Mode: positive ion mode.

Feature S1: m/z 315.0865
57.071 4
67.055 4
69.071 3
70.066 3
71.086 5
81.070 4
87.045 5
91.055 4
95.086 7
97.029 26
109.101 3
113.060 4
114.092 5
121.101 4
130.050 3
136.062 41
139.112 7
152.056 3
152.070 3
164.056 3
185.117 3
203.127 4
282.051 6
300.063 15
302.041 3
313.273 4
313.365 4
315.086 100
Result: Tentative composition C17H15O6+. This scan alone may not settle the call. It comes off at 348 s.

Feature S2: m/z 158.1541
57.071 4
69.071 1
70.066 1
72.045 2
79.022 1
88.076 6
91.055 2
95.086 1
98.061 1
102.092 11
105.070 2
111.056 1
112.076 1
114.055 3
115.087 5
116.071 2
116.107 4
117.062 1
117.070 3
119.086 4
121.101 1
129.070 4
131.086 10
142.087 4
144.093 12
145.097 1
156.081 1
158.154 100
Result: C9H20NO+; most likely C9H19NO as [M+H]+. No structure assigned. It comes off at 349 s.

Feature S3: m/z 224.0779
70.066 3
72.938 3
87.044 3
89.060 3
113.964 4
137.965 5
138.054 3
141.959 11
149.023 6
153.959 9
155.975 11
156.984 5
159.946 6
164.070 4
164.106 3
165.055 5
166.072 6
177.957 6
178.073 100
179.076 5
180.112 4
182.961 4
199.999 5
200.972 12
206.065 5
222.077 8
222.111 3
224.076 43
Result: Tentative composition C8H10N5O3+. The call may need more than this one scan. (p = 0.83). It comes off at 349 s.
Peak assignments: 166.072: C6H8N5O+ (loss of C2H2O2); 178.073: C7H8N5O+ (loss of CH2O2); 224.076: C8H10N5O3+ (precursor)
Candidates for C8H9N5O3 [M+H]+, with the chance of each: 2-[(6-oxo-1,7-dihydropurin-2-yl)amino]propanoic acid, CC(Nc1nc2nc[nH]c2c(=O)[nH]1)C(=O)O: 0.35; 2-[(1-hydroxy-2-oxopropyl)amino]-1,7-dihydropurin-6-one, CC(=O)C(O)Nc1nc2nc[nH]c2c(=O)[nH]1: 0.03; not listed: 0.62

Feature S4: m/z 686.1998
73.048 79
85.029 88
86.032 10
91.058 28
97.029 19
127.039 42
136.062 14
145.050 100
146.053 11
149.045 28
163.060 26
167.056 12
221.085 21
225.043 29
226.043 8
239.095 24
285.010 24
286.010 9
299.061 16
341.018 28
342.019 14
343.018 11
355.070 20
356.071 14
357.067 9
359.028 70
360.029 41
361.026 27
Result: Fragments with one fitting formula: 163.060 C6H11O5+, 149.045 C5H9O5+, 145.050 C6H9O4+, 136.062 C5H6N5+, 127.039 C6H7O3+, 97.029 C5H5O2+, 85.029 C4H5O2+. It comes off at 349 s.

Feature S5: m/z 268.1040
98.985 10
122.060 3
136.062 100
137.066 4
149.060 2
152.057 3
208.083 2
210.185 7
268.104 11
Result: [M+H]+ of C10H13N5O4; a weak lead is Adenosine, Nc1ncnc2c1ncn2C1OC(CO)C(O)C1O or something close to it. (p = 0.67). It comes off at 350 s.
Peak assignments: 136.062: C5H6N5+ (loss of C5H8O4); 268.104: C10H14N5O4+ (precursor)
Candidates for C10H13N5O4 [M+H]+, with the chance of each: Adenosine, Nc1ncnc2c1ncn2C1OC(CO)C(O)C1O: 0.29; not listed: 0.71

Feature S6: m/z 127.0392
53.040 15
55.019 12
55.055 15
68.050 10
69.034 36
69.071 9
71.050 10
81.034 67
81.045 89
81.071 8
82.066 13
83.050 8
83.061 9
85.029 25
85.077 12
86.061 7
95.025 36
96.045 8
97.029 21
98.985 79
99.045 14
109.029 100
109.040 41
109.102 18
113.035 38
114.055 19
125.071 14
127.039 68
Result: The ion is C6H7O3+. This scan alone may not settle the call. It comes off at 350 s.

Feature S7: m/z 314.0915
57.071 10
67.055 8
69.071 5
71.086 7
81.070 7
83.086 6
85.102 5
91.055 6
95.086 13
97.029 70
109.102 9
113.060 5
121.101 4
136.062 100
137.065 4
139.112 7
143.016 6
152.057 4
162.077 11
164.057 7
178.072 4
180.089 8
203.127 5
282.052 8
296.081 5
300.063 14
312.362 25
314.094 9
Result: [M+H]+ of C11H15N5O4S; a weak lead is 5'-Deoxy-5'-(methylsulfinyl)adenosine, C[S+]([O-])CC1OC(n2cnc3c(N)ncnc32)C(O)C1O or something close to it. (p = 0.58). It comes off at 351 s.
Peak assignments: 57.071: C4H9+; 67.055: C5H7+; 69.071: C5H9+; 71.086: C5H11+; 81.070: C6H9+; 83.086: C6H11+; 85.102: C6H13+; 91.055: C7H7+; 95.086: C7H11+; 97.029: C5H5O2+; 109.102: C8H13+; 113.060: C6H9O2+; 136.062: C5H6N5+ (loss of C6H10O4S); 143.016: C6H7O2S+ (loss of C5H9N5O2); 152.057: C5H6N5O+ (loss of C6H10O3S); 164.057: C6H6N5O+ (loss of C5H10O3S); 178.072: C7H8N5O+ (loss of C4H8O3S); 180.089: C7H10N5O+ (loss of C4H6O3S); 314.094: C11H16N5O4S+ (precursor)
Candidates for C11H15N5O4S [M+H]+, with the chance of each: 5'-Deoxy-5'-(methylsulfinyl)adenosine, C[S+]([O-])CC1OC(n2cnc3c(N)ncnc32)C(O)C1O: 0.14; Nc1ncnc2c1ncn2C1OC(COCS)C(O)C1O: 0.03; not listed: 0.83

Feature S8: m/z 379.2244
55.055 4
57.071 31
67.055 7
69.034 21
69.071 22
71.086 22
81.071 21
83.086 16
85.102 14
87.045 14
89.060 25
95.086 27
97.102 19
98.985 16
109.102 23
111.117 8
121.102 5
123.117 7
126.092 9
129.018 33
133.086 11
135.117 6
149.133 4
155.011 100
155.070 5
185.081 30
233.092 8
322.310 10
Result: Fragments with one fitting formula: 155.070 C8H11O3+, 135.117 C10H15+, 133.086 C6H13O3+, 129.018 C5H5O4+, 126.092 C7H12NO+, 123.117 C9H15+, 111.117 C8H15+, 109.102 C8H13+, 97.102 C7H13+, 95.086 C7H11+, 87.045 C4H7O2+, 85.102 C6H13+. It comes off at 351 s.

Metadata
Organism or sample type: Streptomyces nojiriensis
Acquired on: Q Exactive HF
Preparation in this study: Culture extract analysed by LC-MS/MS on a Q Exactive HF; HPLC with UV detection at 310 and 420 nm; molecular networking on GNPS.
Genome: CP071139
Strain: JCM 3382
Material: culture extract
Genotype: wild type
Dataset: LC-MS/MS analaysis of Streptomyces nojiriensis JCM 3382 for secondary metabolite screening
Tags: Streptomyces nojiriensis JCM 3382, antibiotics, nojirimycin, biosynthetic gene cluster, secondary metabolism, comparative genomics
